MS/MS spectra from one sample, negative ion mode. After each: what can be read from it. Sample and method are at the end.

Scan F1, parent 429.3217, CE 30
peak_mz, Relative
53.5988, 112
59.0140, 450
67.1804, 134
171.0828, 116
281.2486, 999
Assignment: Best ion formula, uncertain: C24H45O6-. Confidence 0.90. The spectrum may be mixed. Eluted at 4.1 min.
Peaks: 281.2486 C18H33O2-; 59.0140 C2H3O2-

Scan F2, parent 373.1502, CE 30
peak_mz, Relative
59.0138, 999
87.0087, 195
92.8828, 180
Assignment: Best ion formula, uncertain: C17H25O9-. Confidence 0.64. The spectrum may be mixed. Eluted at 4.1 min.
Peaks: 87.0087 C3H3O3-; 59.0138 C2H3O2-

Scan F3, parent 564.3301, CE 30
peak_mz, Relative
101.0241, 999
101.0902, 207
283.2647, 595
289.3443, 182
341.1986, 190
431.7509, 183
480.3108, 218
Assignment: Tentatively the lipid PE 22:1;O (C27H52NO9P, [M-H]-). Confidence 0.80. Eluted at 4.1 min.
Peaks: 480.3108 C23H47NO7P-; 283.2647 C18H35O2-; 101.0241 C4H5O3-

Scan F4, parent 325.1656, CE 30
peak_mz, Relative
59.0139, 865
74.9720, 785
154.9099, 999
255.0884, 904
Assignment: Best ion formula, uncertain: C17H25O6-. Another ion of the same compound would help confirm this. The spectrum may be mixed. Eluted at 4.1 min.

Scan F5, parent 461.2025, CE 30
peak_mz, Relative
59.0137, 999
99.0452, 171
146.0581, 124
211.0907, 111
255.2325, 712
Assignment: Best ion formula, uncertain: C21H33O11-. Another ion of the same compound would help confirm this. Confidence 0.74. The spectrum may be mixed. Eluted at 4.1 min.
Peaks: 99.0452 C5H7O2-; 59.0137 C2H3O2-

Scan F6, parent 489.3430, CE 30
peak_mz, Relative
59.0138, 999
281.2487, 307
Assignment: Best ion formula, uncertain: C26H49O8-. This scan alone may not settle the call. Confidence 0.77. Eluted at 4.1 min.
Peaks: 281.2487 C18H33O2-; 59.0138 C2H3O2-

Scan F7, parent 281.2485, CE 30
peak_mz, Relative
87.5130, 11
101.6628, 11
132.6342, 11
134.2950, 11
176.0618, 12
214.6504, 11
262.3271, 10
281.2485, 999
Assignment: Best ion formula, uncertain: C18H33O2-. Another ion of the same compound would help confirm this. Eluted at 4.1 min.

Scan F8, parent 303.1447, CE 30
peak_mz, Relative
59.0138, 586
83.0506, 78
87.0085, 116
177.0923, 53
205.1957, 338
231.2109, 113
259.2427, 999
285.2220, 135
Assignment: Best ion formula, uncertain: C14H23O7-. This scan alone may not settle the call. The spectrum may be mixed. Eluted at 4.1 min.

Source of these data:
Organism or sample type: Caenorhabditis elegans
Mass spectrometer: Thermo Orbitrap ID-X Tribrid
Time: day 1 adult
Medium: NGM plates with OP50, 51 mM NaCl
Genotype: osm-8(dr170) mutant
Method: negative mode lipidomics, C18
Material: whole worms (day 1 adults)
Sample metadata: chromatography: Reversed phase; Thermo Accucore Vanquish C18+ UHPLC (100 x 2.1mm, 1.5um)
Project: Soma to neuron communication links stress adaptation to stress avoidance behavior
